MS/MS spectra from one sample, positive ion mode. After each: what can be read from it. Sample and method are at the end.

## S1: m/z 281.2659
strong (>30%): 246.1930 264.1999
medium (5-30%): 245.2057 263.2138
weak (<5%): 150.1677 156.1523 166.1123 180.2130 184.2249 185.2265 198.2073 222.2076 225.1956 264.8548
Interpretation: Best ion formula, uncertain: C18H34NO+. The selected precursor is its M+1 isotope peak. RT = 679 s

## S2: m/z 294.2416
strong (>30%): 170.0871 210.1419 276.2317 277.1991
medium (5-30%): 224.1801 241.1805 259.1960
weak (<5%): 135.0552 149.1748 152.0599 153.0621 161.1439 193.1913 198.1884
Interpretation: The ion is C18H32NO2+. This scan alone may not settle the call. Much of the strong signal is not assigned to this ion. RT = 683 s

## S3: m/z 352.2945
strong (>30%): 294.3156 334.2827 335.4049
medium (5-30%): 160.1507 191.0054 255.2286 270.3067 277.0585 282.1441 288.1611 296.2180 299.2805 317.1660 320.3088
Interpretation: Best ion formula, uncertain: C20H38N3O2+. This scan alone may not settle the call. RT = 686 s

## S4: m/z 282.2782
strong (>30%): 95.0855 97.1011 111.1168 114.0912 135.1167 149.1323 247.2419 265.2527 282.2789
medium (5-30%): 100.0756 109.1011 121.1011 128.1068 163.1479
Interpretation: Tentatively the lipid FA 18:1 amide (C18H35NO, [M+H]+). RT = 663 s.
Peak assignments: m/z 95.0855 C7H11+ (loss of C11H25NO) | m/z 97.1011 C7H13+ (loss of C11H23NO) | m/z 100.0756 C5H10NO+ (loss of C13H26) | m/z 109.1011 C8H13+ (loss of C10H23NO) | m/z 111.1168 C8H15+ (loss of C10H21NO) | m/z 114.0912 C6H12NO+ (loss of C12H24) | m/z 121.1011 C9H13+ (loss of C9H23NO) | m/z 128.1068 C7H14NO+ (loss of C11H22) | m/z 135.1167 C10H15+ (loss of C8H21NO) | m/z 149.1323 C11H17+ (loss of C7H19NO) | m/z 247.2419 C18H31+ (loss of H2O + NH3) | m/z 265.2527 C18H33O+ (loss of NH3) | m/z 282.2789 C18H36NO+ (precursor)

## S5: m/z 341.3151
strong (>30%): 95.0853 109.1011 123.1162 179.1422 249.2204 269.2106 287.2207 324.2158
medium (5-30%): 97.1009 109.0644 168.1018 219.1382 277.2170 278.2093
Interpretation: Small ions: 123.1162 C9H15+, 109.1011 C8H13+, 109.0644 C7H9O+, 97.1009 C7H13+, 95.0853 C7H11+. No confident formula. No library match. RT = 684 s

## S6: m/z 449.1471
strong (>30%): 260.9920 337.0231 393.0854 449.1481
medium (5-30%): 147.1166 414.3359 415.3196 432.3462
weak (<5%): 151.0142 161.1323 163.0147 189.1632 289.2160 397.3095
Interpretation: Precursor loses C4H8 to 393.0854. Small ions: 147.1166 C11H15+. Formula candidates: C20H25N4O6S+ (72% of fragment height). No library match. RT = 660 s

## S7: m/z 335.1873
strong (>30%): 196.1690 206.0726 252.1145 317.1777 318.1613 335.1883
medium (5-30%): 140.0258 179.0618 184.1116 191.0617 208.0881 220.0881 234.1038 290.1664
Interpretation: Ion C19H28ClN2O+, likely [M+H]+ of C19H27ClN2O; structure open. RT = 671 s.
Peak assignments: m/z 140.0258 C7H7ClN+ (loss of C12H21NO) | m/z 179.0618 C11H12Cl+ (loss of C8H16N2O) | m/z 184.1116 C13H14N+ (loss of C6H14ClNO) | m/z 191.0617 C12H12Cl+ (loss of C7H16N2O) | m/z 196.1690 C12H22NO+ (loss of C7H6ClN) | m/z 206.0726 C12H13ClN+ (loss of C7H15NO) | m/z 208.0881 C12H15ClN+ (loss of C7H13NO) | m/z 220.0881 C13H15ClN+ (loss of C6H13NO) | m/z 234.1038 C14H17ClN+ (loss of C5H11NO) | m/z 252.1145 C14H19ClNO+ (loss of C5H9N) | m/z 290.1664 C18H25ClN+ (loss of CH3NO) | m/z 317.1777 C19H26ClN2+ (loss of H2O) | m/z 318.1613 C19H25ClNO+ (loss of NH3) | m/z 335.1883 C19H28ClN2O+ (precursor)

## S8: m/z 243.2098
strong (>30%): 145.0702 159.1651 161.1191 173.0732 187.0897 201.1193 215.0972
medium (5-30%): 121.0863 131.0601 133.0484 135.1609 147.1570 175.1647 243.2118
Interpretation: No confident formula. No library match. RT = 675 s

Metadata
Source: Mus musculus
Mass spectrometer: LTQ Orbitrap Velos
Study design: Lipidomics of C57BL/6J mouse cortex after infection with wild-type West Nile virus, an E218A mutant, or mock inoculation with PBS. Samples were collected at 1, 2, 4 and 6 days after infection with 5 mice per group.
This injection: extract: MPLEx chloroform/methanol, lipid phase; time: 4 days; material: brain cortex; treatment: West Nile virus E218A mutant; strain: C57BL/6J; method: LC-MS/MS lipidomics, positive mode, C18 150 mm
Dataset: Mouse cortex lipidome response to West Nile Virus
Tags: omics, lipidomics, WNV
